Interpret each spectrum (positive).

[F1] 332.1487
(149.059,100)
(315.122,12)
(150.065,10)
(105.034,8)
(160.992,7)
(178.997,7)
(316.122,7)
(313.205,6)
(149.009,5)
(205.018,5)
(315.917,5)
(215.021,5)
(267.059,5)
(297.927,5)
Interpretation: Likely formula C18H18O5 ([M+NH4]+, ion C18H22NO5+). (p = 0.70). Retention time: 5.4 min.
Assigned peaks: 315.122 = C18H19O5+ loss of NH3 | 149.059 = C9H9O2+ | 105.034 = C7H5O+
Ranked candidates for C18H18O5 [M+NH4]+: Diethylene glycol dibenzoate, O=C(OCCOCCOC(=O)c1ccccc1)c1ccccc1: 18% | other: 82%

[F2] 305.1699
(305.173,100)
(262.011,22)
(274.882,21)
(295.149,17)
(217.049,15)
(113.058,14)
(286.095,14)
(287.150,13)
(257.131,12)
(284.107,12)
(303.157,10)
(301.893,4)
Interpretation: Tentative composition C16H26NaO4+. This ion alone may not settle the call. Retention time: 5.6 min.

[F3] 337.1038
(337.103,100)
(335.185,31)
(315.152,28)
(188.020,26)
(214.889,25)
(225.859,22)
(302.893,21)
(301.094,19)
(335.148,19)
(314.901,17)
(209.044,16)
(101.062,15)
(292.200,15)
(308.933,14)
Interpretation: Composition C18H18NaO5+; not identified further. This ion alone may not settle the call. Some main peaks are unassigned, so the spectrum may be mixed. Retention time: 4.9 min.

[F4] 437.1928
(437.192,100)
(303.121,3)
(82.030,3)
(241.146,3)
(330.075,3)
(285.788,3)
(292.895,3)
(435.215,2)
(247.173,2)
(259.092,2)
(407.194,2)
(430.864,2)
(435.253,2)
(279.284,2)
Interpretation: Composition C24H30NaO6+; not identified further. This ion alone may not settle the call. Retention time: 5.2 min.

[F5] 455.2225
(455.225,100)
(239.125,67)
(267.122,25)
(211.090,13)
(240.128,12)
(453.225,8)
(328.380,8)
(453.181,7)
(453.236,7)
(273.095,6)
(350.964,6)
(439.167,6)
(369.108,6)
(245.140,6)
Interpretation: Tentative composition C21H36NaO9+. Retention time: 4.3 min.
Assigned peaks: 455.225 = C21H36NaO9+ (precursor) | 245.140 = C12H21O5+ | 239.125 = C11H20NaO4+

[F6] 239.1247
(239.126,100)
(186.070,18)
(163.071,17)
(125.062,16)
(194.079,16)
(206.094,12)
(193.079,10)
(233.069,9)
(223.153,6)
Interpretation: Composition C13H19O4+; not identified further. A better scan would help confirm this. Retention time: 4.1 min.

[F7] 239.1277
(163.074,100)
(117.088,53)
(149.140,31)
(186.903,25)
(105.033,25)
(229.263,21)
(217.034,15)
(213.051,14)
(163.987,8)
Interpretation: Tentative composition C13H19O4+. A better scan would help confirm this. Some main peaks are unassigned, so the spectrum may be mixed. Retention time: 4.1 min.

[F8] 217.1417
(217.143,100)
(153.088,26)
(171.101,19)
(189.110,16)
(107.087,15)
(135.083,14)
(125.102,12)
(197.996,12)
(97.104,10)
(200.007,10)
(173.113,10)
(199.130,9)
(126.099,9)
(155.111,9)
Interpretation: Tentative composition C11H21O4+. Retention time: 4.3 min.

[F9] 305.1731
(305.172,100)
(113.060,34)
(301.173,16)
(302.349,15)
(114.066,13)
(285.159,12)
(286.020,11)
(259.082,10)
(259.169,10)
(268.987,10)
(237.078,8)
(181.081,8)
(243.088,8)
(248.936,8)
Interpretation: Tentative composition C16H26NaO4+. This ion alone may not settle the call. Retention time: 5.6 min.

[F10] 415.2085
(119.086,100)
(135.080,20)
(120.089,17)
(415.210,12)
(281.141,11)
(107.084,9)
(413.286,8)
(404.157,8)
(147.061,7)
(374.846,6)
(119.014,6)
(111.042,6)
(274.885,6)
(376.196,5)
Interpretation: Likely formula C24H30O6 ([M+H]+, ion C24H31O6+). A better scan would help confirm this. (p = 0.72). Retention time: 5.2 min.
Assigned peaks: 415.210 = C24H31O6+ (precursor) | 281.141 = C15H21O5+ | 135.080 = C9H11O+ | 119.086 = C9H11+ | 107.084 = C8H11+

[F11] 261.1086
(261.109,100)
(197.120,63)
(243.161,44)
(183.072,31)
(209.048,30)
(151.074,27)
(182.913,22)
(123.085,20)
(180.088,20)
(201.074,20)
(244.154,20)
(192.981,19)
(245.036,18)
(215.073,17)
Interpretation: Tentative composition C13H18NaO4+. This ion alone may not settle the call. Some main peaks are unassigned, so the spectrum may be mixed. Retention time: 4.1 min.

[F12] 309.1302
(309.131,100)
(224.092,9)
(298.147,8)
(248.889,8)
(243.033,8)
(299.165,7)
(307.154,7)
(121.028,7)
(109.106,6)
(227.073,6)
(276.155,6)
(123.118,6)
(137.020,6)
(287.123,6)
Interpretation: Tentative composition C14H22NaO6+. This ion alone may not settle the call. Retention time: 5.1 min.

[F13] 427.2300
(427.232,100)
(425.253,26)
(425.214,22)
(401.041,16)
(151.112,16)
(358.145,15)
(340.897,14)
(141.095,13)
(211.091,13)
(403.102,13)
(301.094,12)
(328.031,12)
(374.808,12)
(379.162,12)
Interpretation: Tentative composition C21H34F2NaO5+. This ion alone may not settle the call. Some main peaks are unassigned, so the spectrum may be mixed. Retention time: 4.2 min.

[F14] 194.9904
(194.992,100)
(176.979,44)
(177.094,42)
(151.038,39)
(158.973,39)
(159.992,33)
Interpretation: Tentative composition C6H4NaO6+. Retention time: 3.9 min.

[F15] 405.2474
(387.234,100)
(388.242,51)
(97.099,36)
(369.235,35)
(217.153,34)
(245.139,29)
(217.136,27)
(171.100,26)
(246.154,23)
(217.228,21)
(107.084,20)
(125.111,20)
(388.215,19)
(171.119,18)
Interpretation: Composition C20H37O8+; not identified further. A better scan would help confirm this. Some main peaks are unassigned, so the spectrum may be mixed. Retention time: 4.2 min.

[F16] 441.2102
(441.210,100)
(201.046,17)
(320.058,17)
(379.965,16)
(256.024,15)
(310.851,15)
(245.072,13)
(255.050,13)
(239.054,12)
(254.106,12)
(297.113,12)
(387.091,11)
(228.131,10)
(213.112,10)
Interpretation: Tentative composition C20H34NaO9+. This ion alone may not settle the call. Retention time: 4.1 min.

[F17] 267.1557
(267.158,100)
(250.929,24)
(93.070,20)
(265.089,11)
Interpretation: Composition C13H24NaO4+; not identified further. This ion alone may not settle the call. Retention time: 5.6 min.

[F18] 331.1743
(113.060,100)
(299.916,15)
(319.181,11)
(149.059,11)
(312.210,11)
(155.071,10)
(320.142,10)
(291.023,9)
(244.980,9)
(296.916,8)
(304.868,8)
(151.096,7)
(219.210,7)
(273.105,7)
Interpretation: [M+H]+ of C16H26O7; best candidate, uncertain: Tetraethylene glycol dimethacrylate, C=C(C)C(=O)OCCOCCOCCOCCOC(=O)C(=C)C. (p = 0.60). Retention time: 4.6 min.
Assigned peaks: 155.071 = C8H11O3+ | 151.096 = C6H15O4+ | 149.059 = C9H9O2+ | 113.060 = C6H9O2+
Ranked candidates for C16H26O7 [M+H]+: Tetraethylene glycol dimethacrylate, C=C(C)C(=O)OCCOCCOCCOCCOC(=O)C(=C)C: 60% | other: 40%

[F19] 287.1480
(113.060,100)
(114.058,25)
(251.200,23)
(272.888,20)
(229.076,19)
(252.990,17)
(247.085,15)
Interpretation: Tentative composition C14H23O6+. This ion alone may not settle the call. Retention time: 4.6 min.

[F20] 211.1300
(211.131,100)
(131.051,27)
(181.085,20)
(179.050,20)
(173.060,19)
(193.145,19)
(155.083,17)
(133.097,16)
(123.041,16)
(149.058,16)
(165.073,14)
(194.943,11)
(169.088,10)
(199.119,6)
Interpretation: Tentative composition C12H19O3+. A better scan would help confirm this. Some main peaks are unassigned, so the spectrum may be mixed. Retention time: 4.0 min.

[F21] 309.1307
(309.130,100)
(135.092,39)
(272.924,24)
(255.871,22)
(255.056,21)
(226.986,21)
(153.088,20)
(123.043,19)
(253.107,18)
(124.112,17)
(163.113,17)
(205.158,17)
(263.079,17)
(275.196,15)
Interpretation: Tentative composition C14H22NaO6+. This ion alone may not settle the call. Retention time: 4.5 min.

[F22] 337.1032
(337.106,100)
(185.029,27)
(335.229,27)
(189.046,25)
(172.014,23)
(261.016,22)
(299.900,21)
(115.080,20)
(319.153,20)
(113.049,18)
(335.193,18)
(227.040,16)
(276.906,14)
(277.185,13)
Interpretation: Tentative composition C18H18NaO5+. This ion alone may not settle the call. Some main peaks are unassigned, so the spectrum may be mixed. Retention time: 4.3 min.

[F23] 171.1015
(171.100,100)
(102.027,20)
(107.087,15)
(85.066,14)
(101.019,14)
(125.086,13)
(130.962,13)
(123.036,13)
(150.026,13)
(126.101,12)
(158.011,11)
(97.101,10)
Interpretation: Composition C9H15O3+; not identified further. A better scan would help confirm this. Retention time: 4.1 min.

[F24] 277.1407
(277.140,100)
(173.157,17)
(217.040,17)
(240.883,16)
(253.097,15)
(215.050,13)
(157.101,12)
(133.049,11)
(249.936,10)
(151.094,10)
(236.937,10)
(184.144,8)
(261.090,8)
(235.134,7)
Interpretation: Composition C14H22NaO4+; not identified further. This ion alone may not settle the call. Retention time: 4.9 min.

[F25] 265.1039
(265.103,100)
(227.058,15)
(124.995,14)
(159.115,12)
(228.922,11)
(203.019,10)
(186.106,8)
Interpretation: Tentative composition C12H18NaO5+. This ion alone may not settle the call. Retention time: 4.6 min.

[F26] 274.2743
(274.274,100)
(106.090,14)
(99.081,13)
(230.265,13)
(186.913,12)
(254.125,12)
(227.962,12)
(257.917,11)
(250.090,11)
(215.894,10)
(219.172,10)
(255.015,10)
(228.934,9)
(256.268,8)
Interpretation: Tentative composition C16H36NO2+. A better scan would help confirm this. Retention time: 4.6 min.

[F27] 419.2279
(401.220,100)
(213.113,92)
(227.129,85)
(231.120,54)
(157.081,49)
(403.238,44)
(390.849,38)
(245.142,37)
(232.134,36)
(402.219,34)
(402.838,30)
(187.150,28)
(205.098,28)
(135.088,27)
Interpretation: Tentative composition C20H35O9+. A better scan would help confirm this. Retention time: 4.1 min.

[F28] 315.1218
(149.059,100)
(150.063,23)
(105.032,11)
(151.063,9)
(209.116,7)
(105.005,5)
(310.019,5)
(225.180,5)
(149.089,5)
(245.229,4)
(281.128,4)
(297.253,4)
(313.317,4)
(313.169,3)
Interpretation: [M+H]+ of C18H18O5, probably Diethylene glycol dibenzoate, O=C(OCCOCCOC(=O)c1ccccc1)c1ccccc1. A better scan would help confirm this. (p = 0.82). Retention time: 5.4 min.
Assigned peaks: 149.059 = C9H9O2+ (piece *CCOC(=O)c1ccccc1) | 105.032 = C7H5O+ benzoyl
Ranked candidates for C18H18O5 [M+H]+: Diethylene glycol dibenzoate, O=C(OCCOCCOC(=O)c1ccccc1)c1ccccc1: 82% | other: 18%

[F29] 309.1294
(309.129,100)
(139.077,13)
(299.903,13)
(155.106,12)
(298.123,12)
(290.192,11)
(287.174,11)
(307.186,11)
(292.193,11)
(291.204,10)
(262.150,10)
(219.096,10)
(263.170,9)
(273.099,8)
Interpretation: Tentative composition C14H22NaO6+. This ion alone may not settle the call. Retention time: 5.7 min.

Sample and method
Mass spectrometer: maXis
Sample: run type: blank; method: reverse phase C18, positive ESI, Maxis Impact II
Project: Lululemon clothes study
